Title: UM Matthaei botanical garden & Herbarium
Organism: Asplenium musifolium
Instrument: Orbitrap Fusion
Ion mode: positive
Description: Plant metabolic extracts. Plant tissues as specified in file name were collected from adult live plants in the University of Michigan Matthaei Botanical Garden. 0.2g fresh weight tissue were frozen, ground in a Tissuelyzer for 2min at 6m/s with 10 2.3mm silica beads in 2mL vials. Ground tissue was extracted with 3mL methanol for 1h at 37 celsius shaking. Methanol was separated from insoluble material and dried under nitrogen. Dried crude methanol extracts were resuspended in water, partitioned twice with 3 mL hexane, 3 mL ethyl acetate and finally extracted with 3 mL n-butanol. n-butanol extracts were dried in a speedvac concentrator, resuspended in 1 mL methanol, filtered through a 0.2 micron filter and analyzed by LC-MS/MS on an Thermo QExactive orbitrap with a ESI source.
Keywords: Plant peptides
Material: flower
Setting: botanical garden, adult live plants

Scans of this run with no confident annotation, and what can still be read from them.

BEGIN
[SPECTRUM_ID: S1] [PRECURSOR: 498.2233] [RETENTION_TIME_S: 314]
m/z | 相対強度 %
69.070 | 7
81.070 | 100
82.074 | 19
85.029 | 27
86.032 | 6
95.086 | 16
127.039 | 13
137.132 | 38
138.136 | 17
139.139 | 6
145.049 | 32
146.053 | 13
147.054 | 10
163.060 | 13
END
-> Fragments with one fitting formula: 137.132 C10H17+, 95.086 C7H11+, 85.029 C4H5O2+, 81.070 C6H9+, 69.070 C5H9+. No confident formula. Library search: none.

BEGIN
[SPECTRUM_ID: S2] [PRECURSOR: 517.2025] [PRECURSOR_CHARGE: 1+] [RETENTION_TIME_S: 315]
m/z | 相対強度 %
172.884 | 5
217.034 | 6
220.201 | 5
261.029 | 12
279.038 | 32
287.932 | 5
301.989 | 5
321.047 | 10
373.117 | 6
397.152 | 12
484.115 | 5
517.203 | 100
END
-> Ion formula probably C25H34NaO10+. This scan alone may not settle the call.

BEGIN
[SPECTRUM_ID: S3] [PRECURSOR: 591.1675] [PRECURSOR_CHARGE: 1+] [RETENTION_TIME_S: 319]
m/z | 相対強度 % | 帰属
347.094 | 43 | C12H20NaO10+
483.110 | 100 | C19H24NaO13+
591.168 | 43 | precursor
END
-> Ion C26H32NaO14+, likely [M+Na]+ of C26H32O14; structure open. This scan alone may not settle the call. Estimated probability 0.92.

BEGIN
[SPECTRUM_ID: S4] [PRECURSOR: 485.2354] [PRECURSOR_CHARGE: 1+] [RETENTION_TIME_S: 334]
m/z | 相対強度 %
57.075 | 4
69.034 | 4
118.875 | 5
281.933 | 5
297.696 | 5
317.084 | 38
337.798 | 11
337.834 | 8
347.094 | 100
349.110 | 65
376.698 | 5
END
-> Formula candidates: C28H37O5S+, score 0.58; C22H38NaO10+, score 0.22. The first would be C28H36O5S as [M+H]+. If C28H37O5S+: fragment formulas: 349.110 C18H21O5S+, 347.094 C18H19O5S+, 317.084 C17H17O4S+, 69.034 C4H5O+. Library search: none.

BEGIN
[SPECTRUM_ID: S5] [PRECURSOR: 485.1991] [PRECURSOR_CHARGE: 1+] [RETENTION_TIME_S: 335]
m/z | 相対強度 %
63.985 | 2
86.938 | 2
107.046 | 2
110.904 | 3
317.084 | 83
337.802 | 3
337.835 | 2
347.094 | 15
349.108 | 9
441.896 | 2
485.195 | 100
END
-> Formula candidates: C27H33O6S+, score 0.31. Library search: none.

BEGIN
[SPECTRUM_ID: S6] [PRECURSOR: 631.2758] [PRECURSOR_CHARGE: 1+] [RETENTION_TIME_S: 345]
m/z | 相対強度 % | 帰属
166.086 | 60 | C9H12NO2+
297.124 | 23 | C17H17N2O3+
299.138 | 80 | C17H19N2O3+
315.133 | 77 | C17H19N2O4+
325.118 | 23 | C18H17N2O4+
337.117 | 75 | C19H17N2O4+
434.207 | 17 | C25H28N3O4+
448.184 | 25 | C22H28N2O8+•
449.194 | 38 | C22H29N2O8+
450.202 | 48 | C25H28N3O5+
460.187 | 17 | C26H26N3O5+
464.217 | 100 | C26H30N3O5+
490.196 | 56 | C27H28N3O6+
613.264 | 44 | C34H37N4O7+ loss of H2O
END
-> [M+H]+ of C34H38N4O8; a weak lead is Brassica napus non-fluorescent chlorophyll catabolite 3, C=CC1=C(C)C(Cc2[nH]c(C3c4[nH]c(Cc5[nH]c(C=O)c(C)c5CCO)c(C)c4C(=O)C3C(=O)O)c(CCC(=O)O)c2C)NC1=O or something close to it. Likely class: Tetrapyrroles and derivatives. Estimated probability 0.51.
Structure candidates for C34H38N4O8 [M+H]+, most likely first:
- Brassica napus non-fluorescent chlorophyll catabolite 3, C=CC1=C(C)C(Cc2[nH]c(C3c4[nH]c(Cc5[nH]c(C=O)c(C)c5CCO)c(C)c4C(=O)C3C(=O)O)c(CCC(=O)O)c2C)NC1=O: 0.42
- something else: 0.58

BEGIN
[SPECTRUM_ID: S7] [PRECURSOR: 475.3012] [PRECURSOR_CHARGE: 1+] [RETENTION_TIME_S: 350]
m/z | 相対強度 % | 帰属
238.253 | 9 | C16H32N+
254.246 | 21 | 
282.243 | 6 | C17H32NO2+
284.255 | 4 | 
300.253 | 100 | C17H34NO3+
300.285 | 7 | 
302.347 | 4 | 
320.258 | 5 | C20H34NO2+
346.259 | 57 | C18H36NO5+
366.263 | 12 | C21H36NO4+
389.243 | 4 | C22H33N2O4+ loss of CH10O4
412.269 | 8 | C22H38NO6+ loss of CH5NO2
458.273 | 15 | C23H40NO8+ loss of NH3
475.300 | 36 | precursor
END
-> Ion formula probably C23H43N2O8+. Estimated probability 0.51.

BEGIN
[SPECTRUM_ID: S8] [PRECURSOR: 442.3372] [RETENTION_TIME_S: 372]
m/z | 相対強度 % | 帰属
101.096 | 5 | C6H13O+
115.076 | 7 | C6H11O2+
117.091 | 100 | C6H13O2+
158.996 | 6 | 
175.133 | 41 | C9H19O3+
219.016 | 4 | 
233.174 | 15 | C12H25O4+
337.880 | 6 | 
337.918 | 9 | 
355.146 | 6 | 
356.146 | 34 | 
380.174 | 4 | 
398.157 | 18 | 
425.309 | 19 | C21H45O8+ loss of NH3
END
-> [M+NH4]+ of C21H44O8, probably PPG (7), CC(O)COC(C)COC(C)COC(C)COC(C)COC(C)COC(C)CO. Likely class: Organooxygen compounds. Estimated probability 0.73.
Structure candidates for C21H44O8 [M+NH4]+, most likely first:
- PPG (7), CC(O)COC(C)COC(C)COC(C)COC(C)COC(C)COC(C)CO: 0.73
- CC(O)COCC(C)OCC(C)OCC(C)OCC(C)OCC(C)OCC(C)O: 0.04
- something else: 0.23

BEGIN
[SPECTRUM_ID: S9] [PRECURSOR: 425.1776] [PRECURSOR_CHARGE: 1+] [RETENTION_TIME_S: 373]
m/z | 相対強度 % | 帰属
59.050 | 9 | C3H7O+
81.070 | 1 | 
117.091 | 3 | C6H13O2+
175.133 | 1 | 
203.053 | 1 | 
227.052 | 2 | C8H12NaO6+
243.047 | 1 | 
245.063 | 9 | C8H14NaO7+
271.042 | 3 | C9H12NaO8+
287.037 | 4 | C9H12NaO9+
289.053 | 26 | C9H14NaO9+
339.177 | 5 | C16H28NaO6+ loss of C3H2O3
381.188 | 32 | C18H30NaO7+ loss of CO2
425.177 | 100 | precursor
END
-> [M+Na]+ of C19H30O9; a weak lead is C=CC(C)(CCC=C(C)C)OC1OC(COC(=O)CC(=O)O)C(O)C(O)C1O or something close to it. Estimated probability 0.51.
Structure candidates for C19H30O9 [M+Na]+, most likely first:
- C=CC(C)(CCC=C(C)C)OC1OC(COC(=O)CC(=O)O)C(O)C(O)C1O: 0.40
- CC(C)=CCCC(C)=CCOC1OC(COC(=O)CC(=O)O)C(O)C(O)C1O: 0.19
- something else: 0.41

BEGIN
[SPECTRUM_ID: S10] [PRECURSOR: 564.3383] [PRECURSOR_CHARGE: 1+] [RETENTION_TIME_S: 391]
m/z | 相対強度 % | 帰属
81.070 | 61 | C6H9+
85.029 | 77 | C4H5O2+
95.086 | 39 | C7H11+
97.029 | 16 | C5H5O2+
107.086 | 17 | C8H11+
109.101 | 37 | C8H13+
121.101 | 97 | C9H13+
123.117 | 18 | C9H15+
127.039 | 36 | C6H7O3+
135.117 | 25 | C10H15+
145.049 | 100 | C6H9O4+
149.132 | 55 | C11H17+
163.060 | 40 | C6H11O5+
205.195 | 30 | C15H25+
END
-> [M+NH4]+ of C27H46O11; a weak lead is CC(C)=CCCC(C)=CCCC(C)=CCOC1OC(CO)C(OC2OC(CO)C(O)C(O)C2O)C(O)C1O or something close to it. Estimated probability 0.51.
Structure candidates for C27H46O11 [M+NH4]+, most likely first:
- CC(C)=CCCC(C)=CCCC(C)=CCOC1OC(CO)C(OC2OC(CO)C(O)C(O)C2O)C(O)C1O: 0.16
- CC(C)=CCCC(C)=CCCC(C)=CCOC1OC(COC2OC(CO)C(O)C(O)C2O)C(O)C(O)C1O (in silico): 0.04
- something else: 0.80

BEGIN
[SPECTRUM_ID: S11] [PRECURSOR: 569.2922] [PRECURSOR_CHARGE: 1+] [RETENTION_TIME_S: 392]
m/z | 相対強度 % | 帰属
363.089 | 100 | C12H20NaO11+
365.105 | 54 | C12H22NaO11+
569.293 | 100 | precursor
END
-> Ion formula probably C27H46NaO11+. Estimated probability 0.54.

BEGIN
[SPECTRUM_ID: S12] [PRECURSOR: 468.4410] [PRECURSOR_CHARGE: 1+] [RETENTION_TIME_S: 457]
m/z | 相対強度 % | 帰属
62.061 | 7 | C2H8NO+
85.065 | 2 | C5H9O+
102.092 | 4 | C5H12NO+
123.117 | 3 | C9H15+
184.169 | 1 | 
311.294 | 15 | C20H39O2+
328.320 | 11 | C20H42NO2+
368.352 | 57 | C23H46NO2+
412.380 | 2 | 
468.440 | 100 | precursor
END
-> [M+H]+ of C29H57NO3; probably CCCCCCCCCCCCCCCCCC(=O)OCCN1C(C)(C)CC(O)CC1(C)C or a near isomer. Likely class: Fatty Acyls. Estimated probability 0.71.
Structure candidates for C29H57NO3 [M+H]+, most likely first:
- CCCCCCCCCCCCCCCCCC(=O)OCCN1C(C)(C)CC(O)CC1(C)C: 0.71
- something else: 0.29

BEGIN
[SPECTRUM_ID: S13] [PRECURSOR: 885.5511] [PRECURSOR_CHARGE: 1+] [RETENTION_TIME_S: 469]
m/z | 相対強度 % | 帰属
519.235 | 3 | 
547.233 | 96 | C33H31N4O4+
579.260 | 15 | C34H35N4O5+
606.247 | 29 | C35H34N4O6+•
607.254 | 100 | C35H35N4O6+
715.145 | 3 | 
788.877 | 2 | 
857.558 | 5 | C54H73N4O5+ loss of CO
885.546 | 17 | precursor
END
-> [M+H]+ of C55H72N4O6; a weak lead is Pheophytin-b, C=Cc1c(C)c2cc3nc(c4c5[nH]c(cc6nc(cc1[nH]2)C(C=O)=C6CC)c(C)c5C(=O)C4C(=O)OC)C(CCC(=O)OCC=C(C)CCCC(C)CCCC(C)CCCC(C)C)C3C or something close to it. Likely class: Tetrapyrroles and derivatives. Estimated probability 0.67.
Structure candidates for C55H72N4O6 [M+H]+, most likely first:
- Pheophytin-b, C=Cc1c(C)c2cc3nc(c4c5[nH]c(cc6nc(cc1[nH]2)C(C=O)=C6CC)c(C)c5C(=O)C4C(=O)OC)C(CCC(=O)OCC=C(C)CCCC(C)CCCC(C)CCCC(C)C)C3C: 0.67
- something else: 0.33

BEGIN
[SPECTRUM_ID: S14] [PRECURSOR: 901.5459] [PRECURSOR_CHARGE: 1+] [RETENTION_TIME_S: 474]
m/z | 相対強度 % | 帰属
291.888 | 3 | 
330.358 | 3 | 
545.220 | 4 | 
547.229 | 4 | 
549.220 | 4 | 
563.228 | 71 | C33H31N4O5+
563.317 | 4 | 
579.253 | 4 | 
591.228 | 4 | 
605.242 | 9 | C35H33N4O6+
622.242 | 25 | C35H34N4O7+•
623.248 | 100 | C35H35N4O7+
736.822 | 3 | 
901.533 | 19 | 
END
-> [M+H]+ of C55H72N4O7; a weak lead is C=CC1=C(C)C2=NC1=CC1=NC(=C(CC)C1=CO)C=c1[nH]c3c(c1C)C(=O)C(O)(C(=O)OC)C=3C1=NC(=C2)C(C)C1CCC(=O)OCC=C(C)CCCC(C)CCCC(C)CCCC(C)C or something close to it. Estimated probability 0.50.
Structure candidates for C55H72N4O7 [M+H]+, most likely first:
- C=CC1=C(C)C2=NC1=CC1=NC(=C(CC)C1=CO)C=c1[nH]c3c(c1C)C(=O)C(O)(C(=O)OC)C=3C1=NC(=C2)C(C)C1CCC(=O)OCC=C(C)CCCC(C)CCCC(C)CCCC(C)C: 0.50
- something else: 0.50

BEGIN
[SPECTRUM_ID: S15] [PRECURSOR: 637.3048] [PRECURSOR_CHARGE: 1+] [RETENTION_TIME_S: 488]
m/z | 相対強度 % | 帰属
57.071 | 6 | C4H9+
147.117 | 4 | C11H15+
239.047 | 3 | 
295.109 | 2 | 
337.023 | 15 | 
393.085 | 16 | C19H13N4O6+
469.118 | 7 | 
496.410 | 3 | 
525.180 | 43 | C29H25N4O6+
581.242 | 100 | C33H33N4O6+ loss of C4H8
637.304 | 29 | precursor
END
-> Ion C37H41N4O6+, likely [M+H]+ of C37H40N4O6; structure open. Likely class: Tetrapyrroles and derivatives. This scan alone may not settle the call. Estimated probability 0.80.
Structure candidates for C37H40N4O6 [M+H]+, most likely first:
- C=Cc1c(C)c2cc3nc(c(CC(=O)OC)c4nc(cc5[nH]c(cc1[nH]2)c(C)c5CC)C(C)=C4C(=O)OC)C(=CCC(=O)OC)C3C: 0.21
- C=Cc1c(C)c2cc3nc(c(CCC(=O)OC)c4nc(cc5[nH]c(cc1[nH]2)c(C)c5CC)C(C)=C4C(=O)OC)C(CCC(=O)O)=C3C: 0.03
- something else: 0.76

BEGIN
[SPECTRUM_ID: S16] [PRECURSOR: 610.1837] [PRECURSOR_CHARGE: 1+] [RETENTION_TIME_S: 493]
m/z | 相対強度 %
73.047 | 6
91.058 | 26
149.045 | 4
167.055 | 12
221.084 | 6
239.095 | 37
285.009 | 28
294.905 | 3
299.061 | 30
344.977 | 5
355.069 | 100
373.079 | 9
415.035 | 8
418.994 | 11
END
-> Reads as siloxane background ion. Estimated probability 0.95.

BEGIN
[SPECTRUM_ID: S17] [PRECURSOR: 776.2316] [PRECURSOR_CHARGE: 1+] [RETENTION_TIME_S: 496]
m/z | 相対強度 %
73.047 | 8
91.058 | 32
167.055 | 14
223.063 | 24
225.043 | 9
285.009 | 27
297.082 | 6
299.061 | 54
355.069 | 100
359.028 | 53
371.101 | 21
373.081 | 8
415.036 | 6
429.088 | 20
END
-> Reads as siloxane background ion. Estimated probability 0.95.

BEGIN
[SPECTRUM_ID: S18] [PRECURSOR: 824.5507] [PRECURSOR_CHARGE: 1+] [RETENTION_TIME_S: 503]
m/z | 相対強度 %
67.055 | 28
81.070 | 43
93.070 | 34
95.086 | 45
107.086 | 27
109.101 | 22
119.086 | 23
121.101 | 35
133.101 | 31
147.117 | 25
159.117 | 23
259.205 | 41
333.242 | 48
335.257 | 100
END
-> Fragments with one fitting formula: 159.117 C12H15+, 147.117 C11H15+, 133.101 C10H13+, 121.101 C9H13+, 119.086 C9H11+, 109.101 C8H13+, 107.086 C8H11+, 95.086 C7H11+, 93.070 C7H9+, 81.070 C6H9+, 67.055 C5H7+. No confident formula. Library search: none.

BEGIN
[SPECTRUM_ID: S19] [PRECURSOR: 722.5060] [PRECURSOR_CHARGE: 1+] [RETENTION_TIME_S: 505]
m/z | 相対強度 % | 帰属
57.071 | 16 | C4H9+
71.086 | 33 | C5H11+
85.102 | 21 | C6H13+
87.044 | 20 | C4H7O2+
89.060 | 100 | C4H9O2+
131.071 | 13 | C6H11O3+
133.086 | 95 | C6H13O3+
147.080 | 9 | 
177.112 | 29 | C8H17O4+
247.206 | 31 | C17H27O+
273.221 | 11 | C19H29O+
291.231 | 40 | C19H31O2+
335.257 | 9 | C21H35O3+
705.481 | 12 | C37H69O12+ loss of NH3
END
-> [M+NH4]+ of C37H68O12; a weak lead is CCCCCCCCCc1ccc(OCCOCCOCCOCCOCCOCCOCCOCCOCCOCCOCCO)cc1 or something close to it. Likely class: Phenol ethers. Estimated probability 0.52.
Structure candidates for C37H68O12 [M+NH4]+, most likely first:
- CCCCCCCCCc1ccc(OCCOCCOCCOCCOCCOCCOCCOCCOCCOCCOCCO)cc1: 0.37
- CCCCCCC(C)(C)c1ccc(OCCOCCOCCOCCOCCOCCOCCOCCOCCOCCOCCO)cc1: 0.11
- CCC(C)CCC(CC)c1ccc(OCCOCCOCCOCCOCCOCCOCCOCCOCCOCCOCCO)cc1: 0.06
- something else: 0.46
